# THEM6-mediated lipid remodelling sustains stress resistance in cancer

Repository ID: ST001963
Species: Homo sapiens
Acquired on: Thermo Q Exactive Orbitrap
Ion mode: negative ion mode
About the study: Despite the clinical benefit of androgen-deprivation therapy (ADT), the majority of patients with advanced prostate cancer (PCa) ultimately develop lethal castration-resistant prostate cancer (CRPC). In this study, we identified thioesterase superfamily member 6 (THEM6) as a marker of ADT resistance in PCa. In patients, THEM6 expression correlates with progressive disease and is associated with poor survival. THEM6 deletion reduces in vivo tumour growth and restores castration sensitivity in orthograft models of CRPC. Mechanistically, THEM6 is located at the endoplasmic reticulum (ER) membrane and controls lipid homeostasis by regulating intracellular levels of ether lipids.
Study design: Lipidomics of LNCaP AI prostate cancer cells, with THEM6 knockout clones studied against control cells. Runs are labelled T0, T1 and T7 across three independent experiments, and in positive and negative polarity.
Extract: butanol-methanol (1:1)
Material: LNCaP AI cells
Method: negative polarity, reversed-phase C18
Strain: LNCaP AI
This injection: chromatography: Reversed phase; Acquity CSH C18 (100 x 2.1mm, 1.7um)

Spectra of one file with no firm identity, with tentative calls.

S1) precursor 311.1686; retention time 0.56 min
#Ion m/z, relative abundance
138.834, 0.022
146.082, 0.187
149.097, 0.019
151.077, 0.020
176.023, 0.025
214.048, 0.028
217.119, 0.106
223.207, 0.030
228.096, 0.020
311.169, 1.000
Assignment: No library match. No confident formula.

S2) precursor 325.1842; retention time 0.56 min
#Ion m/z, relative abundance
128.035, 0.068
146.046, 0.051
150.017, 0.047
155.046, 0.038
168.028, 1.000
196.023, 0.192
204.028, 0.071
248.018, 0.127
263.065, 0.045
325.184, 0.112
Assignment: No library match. No confident formula.

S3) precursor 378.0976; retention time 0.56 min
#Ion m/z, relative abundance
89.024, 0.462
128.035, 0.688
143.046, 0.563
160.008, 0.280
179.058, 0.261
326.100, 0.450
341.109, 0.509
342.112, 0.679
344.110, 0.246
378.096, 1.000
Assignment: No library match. No confident formula.

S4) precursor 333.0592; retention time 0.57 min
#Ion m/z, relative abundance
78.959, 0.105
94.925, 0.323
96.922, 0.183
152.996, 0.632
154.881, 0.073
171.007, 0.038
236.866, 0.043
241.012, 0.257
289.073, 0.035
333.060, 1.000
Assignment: Tentative composition C9H18O11P-. (p = 0.59).
Structure candidates for C9H19O11P [M-H]-, most likely first: 5% Glycerylphosphoinositol, O=P(O)(OCC(O)CO)OC1C(O)C(O)C(O)C(O)C1O | 4% O=P(O)(OCC(O)CO)OC1OC(CO)C(O)C(O)C1O | 3% CC(OP(=O)(O)OC1C(O)OC(CO)C(O)C1O)C(O)O | 88% none of these
Annotated peaks: 333.060 precursor | 241.012 C6H10O8P- (C3H8O3 lost) | 171.007 C3H8O6P- (C6H10O5 lost) | 152.996 C3H6O5P- (C6H12O6 lost) | 78.959 O3P-

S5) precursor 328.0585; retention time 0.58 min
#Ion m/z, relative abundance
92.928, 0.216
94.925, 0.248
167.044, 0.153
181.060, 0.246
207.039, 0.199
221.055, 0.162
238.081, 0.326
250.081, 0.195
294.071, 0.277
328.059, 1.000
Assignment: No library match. No confident formula. Mass differences fit H2S to 294.071.

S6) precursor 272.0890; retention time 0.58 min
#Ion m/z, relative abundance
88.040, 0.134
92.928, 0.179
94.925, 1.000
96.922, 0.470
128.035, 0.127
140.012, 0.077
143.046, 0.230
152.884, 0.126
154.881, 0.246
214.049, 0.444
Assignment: Tentative composition C10H14N3O6-. This spectrum alone may not be enough to confirm it. Much of the strong signal is not assigned to this ion.

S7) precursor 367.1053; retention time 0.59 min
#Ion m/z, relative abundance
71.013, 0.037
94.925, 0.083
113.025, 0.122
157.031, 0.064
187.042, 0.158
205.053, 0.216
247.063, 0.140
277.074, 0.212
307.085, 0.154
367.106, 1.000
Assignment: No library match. No confident formula.

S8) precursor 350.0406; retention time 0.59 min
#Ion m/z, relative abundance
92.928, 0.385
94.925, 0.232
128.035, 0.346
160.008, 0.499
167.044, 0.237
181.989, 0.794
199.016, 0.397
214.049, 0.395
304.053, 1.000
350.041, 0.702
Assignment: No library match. No confident formula.

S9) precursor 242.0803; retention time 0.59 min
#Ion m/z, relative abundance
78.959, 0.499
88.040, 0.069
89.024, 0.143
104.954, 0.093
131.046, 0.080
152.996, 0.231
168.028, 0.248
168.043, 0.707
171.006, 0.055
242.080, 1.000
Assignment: Tentative composition C7H17NO6P-. (p = 0.60).
Annotated peaks: 242.080 precursor | 171.006 C3H8O6P- (C4H9N lost) | 168.043 C4H11NO4P- (C3H6O2 lost) | 152.996 C3H6O5P- (C4H11NO lost) | 89.024 C3H5O3- (C4H12NO3P lost) | 88.040 C3H6NO2- (C4H11O4P lost) | 78.959 O3P- (C7H17NO3 lost)

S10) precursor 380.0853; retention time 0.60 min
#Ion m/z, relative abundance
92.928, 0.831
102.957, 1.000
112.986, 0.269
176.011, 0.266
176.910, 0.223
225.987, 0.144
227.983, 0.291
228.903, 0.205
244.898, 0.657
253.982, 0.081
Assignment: Tentative composition C13H18NO12-. Another ion of the same compound would help confirm this. Much of the strong signal is not assigned to this ion.

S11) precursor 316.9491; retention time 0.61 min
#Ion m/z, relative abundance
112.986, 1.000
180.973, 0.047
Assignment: Likely salt cluster ion: C5HO6F6Na2-. (p = 0.95)

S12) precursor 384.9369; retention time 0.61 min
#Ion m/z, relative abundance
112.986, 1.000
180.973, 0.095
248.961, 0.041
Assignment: Likely salt cluster ion: C6O6F9Na2-. (p = 0.96)

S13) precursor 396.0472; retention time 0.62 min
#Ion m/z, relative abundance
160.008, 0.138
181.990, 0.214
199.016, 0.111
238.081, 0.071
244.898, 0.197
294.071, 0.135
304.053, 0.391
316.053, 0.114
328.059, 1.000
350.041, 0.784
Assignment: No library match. No confident formula. Mass differences fit CH2O2 to 350.041.

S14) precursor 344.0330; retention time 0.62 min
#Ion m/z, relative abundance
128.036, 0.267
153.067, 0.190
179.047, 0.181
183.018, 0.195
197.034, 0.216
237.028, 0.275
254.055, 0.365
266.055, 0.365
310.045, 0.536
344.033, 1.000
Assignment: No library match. No confident formula. Mass differences fit H2S to 310.045.

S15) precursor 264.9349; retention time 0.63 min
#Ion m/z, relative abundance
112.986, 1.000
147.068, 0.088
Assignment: Likely inorganic or metal-containing ion. (p = 0.80)

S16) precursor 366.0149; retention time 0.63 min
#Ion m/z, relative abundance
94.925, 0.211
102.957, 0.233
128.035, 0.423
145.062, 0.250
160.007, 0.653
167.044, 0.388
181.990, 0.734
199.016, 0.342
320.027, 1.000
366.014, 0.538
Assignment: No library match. No confident formula.

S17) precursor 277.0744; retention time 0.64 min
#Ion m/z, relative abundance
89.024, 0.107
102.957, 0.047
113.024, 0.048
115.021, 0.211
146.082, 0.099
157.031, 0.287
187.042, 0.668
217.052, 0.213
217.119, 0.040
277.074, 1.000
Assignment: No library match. No confident formula. Mass differences fit C2H4O2 to 217.052, C6H10O5 to 115.021.

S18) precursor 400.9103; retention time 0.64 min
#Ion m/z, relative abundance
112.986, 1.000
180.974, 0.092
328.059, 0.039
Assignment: Likely salt cluster ion: C6O6F9NaK-. (p = 0.94)

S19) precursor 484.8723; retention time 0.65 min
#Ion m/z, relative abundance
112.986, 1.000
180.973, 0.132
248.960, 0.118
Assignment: Likely salt cluster ion: C7H7O14Na4K2-. (p = 0.78)

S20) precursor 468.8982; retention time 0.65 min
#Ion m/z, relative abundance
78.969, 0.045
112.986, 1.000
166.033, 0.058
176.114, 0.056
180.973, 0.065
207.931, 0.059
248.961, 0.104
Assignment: Likely salt cluster ion: C7H3O10F6Na3K-. (p = 0.67)

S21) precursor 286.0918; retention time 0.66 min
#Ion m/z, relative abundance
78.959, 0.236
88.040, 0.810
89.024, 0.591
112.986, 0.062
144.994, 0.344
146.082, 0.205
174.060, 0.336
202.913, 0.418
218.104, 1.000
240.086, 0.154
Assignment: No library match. No confident formula. Mass differences fit CH2O2 to 240.086.

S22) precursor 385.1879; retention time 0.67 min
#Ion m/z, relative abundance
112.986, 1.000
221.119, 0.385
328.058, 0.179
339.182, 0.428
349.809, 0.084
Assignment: Composition C19H29O8-; not identified further. Another ion of the same compound would help confirm this. Much of the strong signal is not assigned to this ion.

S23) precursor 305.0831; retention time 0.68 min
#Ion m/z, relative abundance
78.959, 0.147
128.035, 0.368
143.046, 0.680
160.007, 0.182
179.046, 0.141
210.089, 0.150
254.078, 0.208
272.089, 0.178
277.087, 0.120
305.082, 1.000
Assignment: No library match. No confident formula. Mass differences fit CO to 277.087.

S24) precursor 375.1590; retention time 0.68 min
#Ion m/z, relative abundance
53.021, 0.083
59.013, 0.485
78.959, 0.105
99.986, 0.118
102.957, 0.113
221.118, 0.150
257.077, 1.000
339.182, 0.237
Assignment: Composition C18H28ClO6-; not identified further. Another ion of the same compound would help confirm this.

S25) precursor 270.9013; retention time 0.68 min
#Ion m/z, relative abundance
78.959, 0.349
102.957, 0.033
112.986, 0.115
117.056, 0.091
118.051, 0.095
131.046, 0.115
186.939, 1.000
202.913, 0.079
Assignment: Likely inorganic or metal-containing ion. (p = 0.80)

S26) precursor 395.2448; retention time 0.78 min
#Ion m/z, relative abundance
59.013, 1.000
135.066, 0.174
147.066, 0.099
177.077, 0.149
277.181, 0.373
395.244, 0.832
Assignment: [M-H]- of C22H36O6, probably CC(C)(C)c1cc(CCC(=O)OCC(CO)(CO)CO)cc(C(C)(C)C)c1O. (p = 0.73).
Structure candidates for C22H36O6 [M-H]-, most likely first: 73% CC(C)(C)c1cc(CCC(=O)OCC(CO)(CO)CO)cc(C(C)(C)C)c1O | 3% CCCCc1cc(CCC(=O)OCC(CO)(CO)CO)cc(CCCC)c1O | 24% none of these
Annotated peaks: 395.244 precursor | 277.181 C17H25O3- (*OC(=O)CCc1cc(C(C)(C)C)c(O)c(C(C)(C)C)c1) | 177.077 C7H13O5- (*CC(=O)OCC(CO)(CO)CO) | 147.066 C6H11O4- | 135.066 C5H11O4- (*OCC(CO)(CO)CO) | 59.013 C2H3O2- acetate or sugar cross-ring ion

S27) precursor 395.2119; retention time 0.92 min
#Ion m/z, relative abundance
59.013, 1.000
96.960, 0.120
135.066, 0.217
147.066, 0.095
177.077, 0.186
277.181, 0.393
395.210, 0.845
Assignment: Likely metal adduct ion. (p = 0.52)

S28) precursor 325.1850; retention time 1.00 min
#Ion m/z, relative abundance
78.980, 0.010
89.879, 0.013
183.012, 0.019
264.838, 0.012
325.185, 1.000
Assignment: Tentative composition C18H29O3S-.

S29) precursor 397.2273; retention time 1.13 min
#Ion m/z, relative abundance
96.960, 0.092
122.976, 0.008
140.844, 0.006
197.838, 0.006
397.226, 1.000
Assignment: Tentatively 2-[2-(2-dodecoxyethoxy)ethoxy]ethyl hydrogen sulfate, CCCCCCCCCCCCOCCOCCOCCOS(=O)(=O)O or a related isomer (C18H38O7S, [M-H]-). Likely class: Organic sulfuric acids and derivatives. (p = 0.52).
Structure candidates for C18H38O7S [M-H]-, most likely first: 52% 2-[2-(2-dodecoxyethoxy)ethoxy]ethyl hydrogen sulfate, CCCCCCCCCCCCOCCOCCOCCOS(=O)(=O)O | 48% none of these
Annotated peaks: 397.226 precursor | 122.976 C2H3O4S- | 96.960 HO4S-

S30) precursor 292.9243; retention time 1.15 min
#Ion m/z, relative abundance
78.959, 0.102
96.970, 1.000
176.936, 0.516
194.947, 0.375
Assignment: Likely inorganic or metal-containing ion. (p = 0.80)
